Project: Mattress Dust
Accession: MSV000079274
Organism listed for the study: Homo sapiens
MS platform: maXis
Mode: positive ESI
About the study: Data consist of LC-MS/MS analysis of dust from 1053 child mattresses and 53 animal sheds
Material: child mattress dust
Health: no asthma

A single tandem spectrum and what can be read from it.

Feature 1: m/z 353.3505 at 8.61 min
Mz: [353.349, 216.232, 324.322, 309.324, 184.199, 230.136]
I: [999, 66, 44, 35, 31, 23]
ion: ["C22H45N2O+ precursor", "C13H30NO+ loss of C9H15N", null, "C20H41N2+ loss of C2H4O", null, null]
-> Best ion formula, uncertain: C22H45N2O+. A better scan would help confirm this.
